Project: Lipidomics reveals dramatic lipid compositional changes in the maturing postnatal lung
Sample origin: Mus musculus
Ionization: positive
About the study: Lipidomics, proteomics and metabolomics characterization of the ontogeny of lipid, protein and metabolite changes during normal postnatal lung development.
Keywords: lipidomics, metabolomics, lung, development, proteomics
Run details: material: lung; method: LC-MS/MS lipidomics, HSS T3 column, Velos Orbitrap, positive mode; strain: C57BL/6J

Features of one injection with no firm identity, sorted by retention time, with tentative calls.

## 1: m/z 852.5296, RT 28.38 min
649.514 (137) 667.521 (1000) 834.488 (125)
Ion formula probably C46H79NO11P+.

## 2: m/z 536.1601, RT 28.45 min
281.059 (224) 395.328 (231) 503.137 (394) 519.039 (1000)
Likely siloxane background ion. This scan alone may not settle the call.

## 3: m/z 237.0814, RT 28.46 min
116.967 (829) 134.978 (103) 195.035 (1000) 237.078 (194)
Likely calcium adduct ion: CaC8H21O3S+.

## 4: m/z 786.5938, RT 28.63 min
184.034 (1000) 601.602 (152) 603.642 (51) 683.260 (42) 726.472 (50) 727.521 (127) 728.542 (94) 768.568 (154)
Ion formula probably C44H85NO8P+.

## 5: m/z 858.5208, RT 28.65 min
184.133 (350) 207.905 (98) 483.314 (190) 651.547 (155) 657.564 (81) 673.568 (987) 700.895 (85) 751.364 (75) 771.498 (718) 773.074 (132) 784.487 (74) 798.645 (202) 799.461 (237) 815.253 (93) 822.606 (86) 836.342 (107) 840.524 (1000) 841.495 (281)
Ion formula C46H78NNaO10P+; adduct and structure open. This scan alone may not settle the call.

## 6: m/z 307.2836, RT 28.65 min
98.096 (744)[C6H12N+] 112.111 (53)[C7H14N+] 138.127 (1000)[C9H16N+] 139.122 (55)[C8H15N2+] 153.137 (524)[C9H17N2+] 178.158 (850)[C12H20N+] 179.153 (78)[C11H19N2+] 193.168 (229)[C12H21N2+] 218.189 (43)[C15H24N+] 250.226 (186)[C15H28N3+] 290.257 (48)[C18H32N3+]
Tentatively CCC1CC(=NN=C2CC(C)(C)NC(C)(C)C2)CC(C)(C)N1 or a related isomer (C18H34N4, [M+H]+).
Candidates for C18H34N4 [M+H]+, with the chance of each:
  CC1(C)CC(=NN=C2CC(C)(C)NC(C)(C)C2)CC(C)(C)N1: 0.22
  CCC1CC(=NN=C2CC(C)(C)NC(C)(C)C2)CC(C)(C)N1: 0.09
  none of these: 0.69

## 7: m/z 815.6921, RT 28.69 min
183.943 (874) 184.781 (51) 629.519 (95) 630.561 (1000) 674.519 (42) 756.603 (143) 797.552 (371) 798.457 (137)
Ion formula probably C47H96N2O6P+. Much of the strong signal is not assigned to this ion.

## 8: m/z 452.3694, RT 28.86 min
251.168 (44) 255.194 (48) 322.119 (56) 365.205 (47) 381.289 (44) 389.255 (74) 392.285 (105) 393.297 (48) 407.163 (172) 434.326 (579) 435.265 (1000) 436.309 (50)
Ion formula probably C27H50NO4+. This scan alone may not settle the call. Much of the strong signal is not assigned to this ion.

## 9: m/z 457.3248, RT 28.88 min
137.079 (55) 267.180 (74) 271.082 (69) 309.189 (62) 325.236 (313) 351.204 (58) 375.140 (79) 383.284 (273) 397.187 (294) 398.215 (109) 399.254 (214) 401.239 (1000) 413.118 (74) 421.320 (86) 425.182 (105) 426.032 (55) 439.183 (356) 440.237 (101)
Ion formula probably C27H46NaO4+. Another ion of the same compound would help confirm this.

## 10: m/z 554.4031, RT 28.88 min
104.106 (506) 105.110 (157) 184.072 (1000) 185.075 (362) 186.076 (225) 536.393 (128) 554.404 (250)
A weak lead: PC O-20:0, C28H58NO7P, [M+H]+. What was isolated is the M+2 isotope of that ion.

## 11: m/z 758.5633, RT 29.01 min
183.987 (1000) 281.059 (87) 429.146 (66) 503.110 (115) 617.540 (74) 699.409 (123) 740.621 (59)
Ion formula probably C42H81NO8P+.

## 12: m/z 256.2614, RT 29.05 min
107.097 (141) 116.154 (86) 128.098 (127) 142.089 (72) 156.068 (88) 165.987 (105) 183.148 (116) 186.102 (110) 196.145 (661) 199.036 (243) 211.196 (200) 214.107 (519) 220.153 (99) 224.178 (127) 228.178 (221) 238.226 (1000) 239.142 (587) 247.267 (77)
Ion formula probably C16H34NO+. Much of the strong signal is not assigned to this ion.

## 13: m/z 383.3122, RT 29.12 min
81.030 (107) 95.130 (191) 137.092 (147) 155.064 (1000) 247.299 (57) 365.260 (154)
Ion formula C23H43O4+; adduct and structure open. This scan alone may not settle the call. Much of the strong signal is not assigned to this ion.

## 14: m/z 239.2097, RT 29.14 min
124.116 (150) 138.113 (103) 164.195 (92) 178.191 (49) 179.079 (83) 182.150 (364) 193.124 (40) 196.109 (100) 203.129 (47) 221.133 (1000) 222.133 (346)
Ion formula C14H27N2O+; adduct and structure open. This scan alone may not settle the call. Much of the strong signal is not assigned to this ion.

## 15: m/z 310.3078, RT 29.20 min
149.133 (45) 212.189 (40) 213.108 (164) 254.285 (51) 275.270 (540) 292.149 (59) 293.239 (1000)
Ion formula probably C20H40NO+. Much of the strong signal is not assigned to this ion.

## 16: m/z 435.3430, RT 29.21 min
95.085 (86)[C7H11+] 98.984 (84) 107.085 (46)[C8H11+] 109.101 (51)[C8H13+] 121.100 (178)[C9H13+] 131.085 (49)[C10H11+] 135.116 (110)[C10H15+] 149.131 (55)[C11H17+] 177.163 (46)[C13H21+] 191.178 (61)[C14H23+] 205.193 (94)[C15H25+] 217.194 (49)[C16H25+] 219.209 (53)[C16H27+] 325.287 (73)[C24H37+] 343.297 (1000)[C24H39O+] 361.308 (167)[C24H41O2+] 417.334 (70)[C27H45O3+] 435.344 (815)[precursor]
Likely formula C27H46O4 ([M+H]+, ion C27H47O4+). Likely class: Glycerolipids.

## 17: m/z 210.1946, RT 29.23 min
96.080 (66)[C6H10N+] 98.096 (237)[C6H12N+] 113.107 (106)[C6H13N2+] 138.127 (473)[C9H16N+] 148.111 (90) 149.119 (137)[C10H15N+•] 150.090 (129) 153.109 (77) 153.137 (1000)[C9H17N2+] 164.106 (95) 192.137 (80) 193.168 (160)[C12H21N2+] 210.195 (362)[precursor]
Likely formula C12H23N3 ([M+H]+, ion C12H24N3+).

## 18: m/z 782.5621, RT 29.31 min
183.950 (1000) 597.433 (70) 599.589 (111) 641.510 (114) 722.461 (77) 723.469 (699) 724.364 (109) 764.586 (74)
Ion formula probably C44H81NO8P+. Much of the strong signal is not assigned to this ion.

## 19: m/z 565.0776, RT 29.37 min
370.990 (1000)[C10H13O11P2+] 505.181 (45) 546.325 (78) 547.399 (118)
Tentatively dTDP-D-glucose, Cc1cn(C2CC(O)C(COP(=O)(O)OP(=O)(O)OC3OC(CO)C(O)C(O)C3O)O2)c(=O)[nH]c1=O or a related isomer (C16H26N2O16P2, [M+H]+).
Candidates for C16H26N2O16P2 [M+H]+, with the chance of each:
  dTDP-D-glucose, Cc1cn(C2CC(O)C(COP(=O)(O)OP(=O)(O)OC3OC(CO)C(O)C(O)C3O)O2)c(=O)[nH]c1=O: 0.56
  none of these: 0.44

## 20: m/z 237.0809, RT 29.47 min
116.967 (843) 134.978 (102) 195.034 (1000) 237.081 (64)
Likely calcium adduct ion: CaC8H21O3S+.

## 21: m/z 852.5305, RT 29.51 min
649.502 (155) 667.510 (1000)[C39H71O8+] 834.480 (120)
Likely formula C46H78NO11P ([M+H]+, ion C46H79NO11P+). This scan alone may not settle the call.

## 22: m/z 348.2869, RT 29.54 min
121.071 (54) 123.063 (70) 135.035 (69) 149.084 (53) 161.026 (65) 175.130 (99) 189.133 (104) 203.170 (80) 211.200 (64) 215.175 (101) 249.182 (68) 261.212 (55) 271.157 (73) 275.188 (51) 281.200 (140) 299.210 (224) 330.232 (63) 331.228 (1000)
Ion formula probably C22H38NO2+. Much of the strong signal is not assigned to this ion.

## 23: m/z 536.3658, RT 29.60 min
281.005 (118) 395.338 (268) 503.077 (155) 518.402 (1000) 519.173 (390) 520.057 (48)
Ion formula C27H55NO7P+; adduct and structure open. This scan alone may not settle the call. Much of the strong signal is not assigned to this ion.

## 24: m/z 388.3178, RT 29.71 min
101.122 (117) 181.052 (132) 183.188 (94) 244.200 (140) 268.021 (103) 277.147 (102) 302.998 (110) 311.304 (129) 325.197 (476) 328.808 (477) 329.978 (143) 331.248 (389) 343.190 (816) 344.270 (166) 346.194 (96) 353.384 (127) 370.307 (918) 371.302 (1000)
Ion formula probably C25H42NO2+. Much of the strong signal is not assigned to this ion.

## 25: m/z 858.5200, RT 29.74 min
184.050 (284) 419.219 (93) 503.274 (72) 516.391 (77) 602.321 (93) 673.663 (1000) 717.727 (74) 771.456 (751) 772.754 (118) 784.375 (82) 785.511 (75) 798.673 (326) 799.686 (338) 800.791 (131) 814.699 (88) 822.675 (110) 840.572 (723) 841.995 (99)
Ion formula C46H78NNaO10P+; adduct and structure open. This scan alone may not settle the call. Much of the strong signal is not assigned to this ion.
